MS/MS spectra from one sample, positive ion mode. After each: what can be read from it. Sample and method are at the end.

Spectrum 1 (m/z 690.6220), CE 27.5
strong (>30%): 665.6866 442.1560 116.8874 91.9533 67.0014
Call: Likely inorganic or metal-containing ion. Observed at 1415 s.

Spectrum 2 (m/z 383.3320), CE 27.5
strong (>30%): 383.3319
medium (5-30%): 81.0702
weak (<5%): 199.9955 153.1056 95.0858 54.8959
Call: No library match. No confident formula. By mass alone: 95.0858 C7H11+, 81.0702 C6H9+. Observed at 1391 s.

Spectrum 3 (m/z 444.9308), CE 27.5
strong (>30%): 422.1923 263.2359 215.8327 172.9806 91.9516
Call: Likely inorganic or metal-containing ion. Observed at 1421 s.

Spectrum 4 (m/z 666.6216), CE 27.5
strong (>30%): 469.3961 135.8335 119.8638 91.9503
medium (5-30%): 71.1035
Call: Likely inorganic or metal-containing ion. Observed at 1393 s.

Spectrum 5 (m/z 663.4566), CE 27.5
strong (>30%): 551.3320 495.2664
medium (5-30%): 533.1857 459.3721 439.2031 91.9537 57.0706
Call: [M+H]+ of C42H63O4P; probably Tris(2,4-di-tert-butylphenyl)phosphate, CC(C)(C)c1ccc(OP(=O)(Oc2ccc(C(C)(C)C)cc2C(C)(C)C)Oc2ccc(C(C)(C)C)cc2C(C)(C)C)c(C(C)(C)C)c1 or a near isomer. Likely class: Organic phosphoric acids and derivatives. Observed at 1427 s.
Assigned peaks: 57.0706 = C4H9+; 439.2031 = C26H32O4P+; 495.2664 = C30H40O4P+; 551.3320 = C34H48O4P+
Ranked candidates for C42H63O4P [M+H]+: Tris(2,4-di-tert-butylphenyl)phosphate, CC(C)(C)c1ccc(OP(=O)(Oc2ccc(C(C)(C)C)cc2C(C)(C)C)Oc2ccc(C(C)(C)C)cc2C(C)(C)C)c(C(C)(C)C)c1 (38%); tris(3,5-ditert-butylphenyl) phosphate, CC(C)(C)c1cc(OP(=O)(Oc2cc(C(C)(C)C)cc(C(C)(C)C)c2)Oc2cc(C(C)(C)C)cc(C(C)(C)C)c2)cc(C(C)(C)C)c1 (4%); not listed (58%)

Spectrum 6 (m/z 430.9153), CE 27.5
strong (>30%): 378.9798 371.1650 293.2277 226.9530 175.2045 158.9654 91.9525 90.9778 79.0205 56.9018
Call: Likely inorganic or metal-containing ion. Observed at 1399 s.

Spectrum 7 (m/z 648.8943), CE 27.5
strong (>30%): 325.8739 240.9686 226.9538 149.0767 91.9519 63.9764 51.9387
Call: Likely inorganic or metal-containing ion. Observed at 1415 s.

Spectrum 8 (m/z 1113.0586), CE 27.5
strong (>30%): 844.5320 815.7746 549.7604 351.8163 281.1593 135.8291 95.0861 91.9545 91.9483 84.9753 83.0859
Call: The ion is C72H138NO6+. This scan alone may not settle the call. Some main peaks are unassigned, so the spectrum may be mixed. Observed at 1396 s.

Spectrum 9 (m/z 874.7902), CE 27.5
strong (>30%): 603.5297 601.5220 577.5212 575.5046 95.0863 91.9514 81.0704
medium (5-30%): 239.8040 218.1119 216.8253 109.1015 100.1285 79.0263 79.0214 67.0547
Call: The ion is C55H104NO6+. Likely class: Glycerolipids. Observed at 1403 s.
Assigned peaks: 67.0547 = C5H7+; 81.0704 = C6H9+; 95.0863 = C7H11+; 109.1015 = C8H13+; 575.5046 = C37H67O4+; 577.5212 = C37H69O4+; 601.5220 = C39H69O4+

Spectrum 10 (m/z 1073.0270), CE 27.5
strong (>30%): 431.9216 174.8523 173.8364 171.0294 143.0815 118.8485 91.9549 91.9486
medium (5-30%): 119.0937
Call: The ion is C69H134NO6+. This scan alone may not settle the call. Some main peaks are unassigned, so the spectrum may be mixed. Observed at 1394 s.

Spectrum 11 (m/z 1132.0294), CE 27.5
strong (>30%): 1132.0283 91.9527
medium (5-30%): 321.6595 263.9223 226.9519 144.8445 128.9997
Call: The ion is C73H136NaO6+. Another ion of the same compound would help confirm this. Some main peaks are unassigned, so the spectrum may be mixed. Observed at 1403 s.

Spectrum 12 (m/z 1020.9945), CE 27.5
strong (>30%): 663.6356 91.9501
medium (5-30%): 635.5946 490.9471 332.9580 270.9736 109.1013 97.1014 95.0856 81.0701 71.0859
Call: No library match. No confident formula. By mass alone: 109.1013 C8H13+, 97.1014 C7H13+, 95.0856 C7H11+, 81.0701 C6H9+, 71.0859 C5H11+. Observed at 1390 s.

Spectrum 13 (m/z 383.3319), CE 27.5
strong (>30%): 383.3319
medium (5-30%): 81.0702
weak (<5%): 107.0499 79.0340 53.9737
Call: Best ion formula, uncertain: C27H43O+. This scan alone may not settle the call. Observed at 1416 s.
Assigned peaks: 81.0702 = C6H9+; 107.0499 = C7H7O+; 383.3319 = C27H43O+ (precursor)
Ranked candidates: 3,5-cholestadien-7-one, CC(C)CCCC(C)C1CCC2C3C(=O)C=C4C=CCCC4(C)C3CCC12C as [M+H]+ (14%); CC(C)CCCC(C)C1CCC2C3C(C=O)=C4C=CCCC4(C)C3CCC12C as [M+H]+ (5%); 7-Oxocholesterol, CC(C)CCCC(C)C1CCC2C3C(=O)C=C4CC(O)CCC4(C)C3CCC12C as [M+H-H2O]+ (5%); not listed (76%)

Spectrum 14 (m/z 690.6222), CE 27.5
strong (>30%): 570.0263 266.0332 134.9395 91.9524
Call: The ion is C47H80NO2+. This scan alone may not settle the call. Some main peaks are unassigned, so the spectrum may be mixed. Observed at 1437 s.

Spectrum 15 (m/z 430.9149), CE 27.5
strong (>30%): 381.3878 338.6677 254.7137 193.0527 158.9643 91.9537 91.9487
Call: Likely inorganic or metal-containing ion. Observed at 1423 s.

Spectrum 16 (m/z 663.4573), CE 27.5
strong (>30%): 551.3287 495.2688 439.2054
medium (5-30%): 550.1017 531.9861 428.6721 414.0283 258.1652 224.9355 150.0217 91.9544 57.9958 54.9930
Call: Tentatively Tris(2,4-di-tert-butylphenyl)phosphate, CC(C)(C)c1ccc(OP(=O)(Oc2ccc(C(C)(C)C)cc2C(C)(C)C)Oc2ccc(C(C)(C)C)cc2C(C)(C)C)c(C(C)(C)C)c1 (C42H63O4P, [M+H]+). This scan alone may not settle the call. Observed at 1405 s.
Assigned peaks: 439.2054 = C26H32O4P+; 495.2688 = C30H40O4P+; 551.3287 = C34H48O4P+
Ranked candidates for C42H63O4P [M+H]+: Tris(2,4-di-tert-butylphenyl)phosphate, CC(C)(C)c1ccc(OP(=O)(Oc2ccc(C(C)(C)C)cc2C(C)(C)C)Oc2ccc(C(C)(C)C)cc2C(C)(C)C)c(C(C)(C)C)c1 (64%); tris(3,5-ditert-butylphenyl) phosphate, CC(C)(C)c1cc(OP(=O)(Oc2cc(C(C)(C)C)cc(C(C)(C)C)c2)Oc2cc(C(C)(C)C)cc(C(C)(C)C)c2)cc(C(C)(C)C)c1 (6%); not listed (30%)

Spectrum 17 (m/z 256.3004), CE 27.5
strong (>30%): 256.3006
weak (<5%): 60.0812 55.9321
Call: [M]+ of C17H38N; a weak lead is Trimethyltetradecylammonium, CCCCCCCCCCCCCC[N+](C)(C)C or something close to it. This scan alone may not settle the call. Observed at 1416 s.
Assigned peaks: 60.0812 = C3H10N+; 256.3006 = C17H38N+ (precursor)
Ranked candidates for C17H38N [M]+: Trimethyltetradecylammonium, CCCCCCCCCCCCCC[N+](C)(C)C (53%); not listed (47%)

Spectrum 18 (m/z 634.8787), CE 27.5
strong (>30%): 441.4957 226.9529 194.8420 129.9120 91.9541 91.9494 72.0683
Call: Likely inorganic or metal-containing ion. Observed at 1391 s.

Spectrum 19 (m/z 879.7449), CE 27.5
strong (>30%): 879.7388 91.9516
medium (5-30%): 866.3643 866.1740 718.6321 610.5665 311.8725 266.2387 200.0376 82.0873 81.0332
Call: The ion is C55H100NaO6+. Another ion of the same compound would help confirm this. Some main peaks are unassigned, so the spectrum may be mixed. Observed at 1411 s.

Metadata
MS platform: Thermo Q Exactive Orbitrap
Run type: pooled QC
Run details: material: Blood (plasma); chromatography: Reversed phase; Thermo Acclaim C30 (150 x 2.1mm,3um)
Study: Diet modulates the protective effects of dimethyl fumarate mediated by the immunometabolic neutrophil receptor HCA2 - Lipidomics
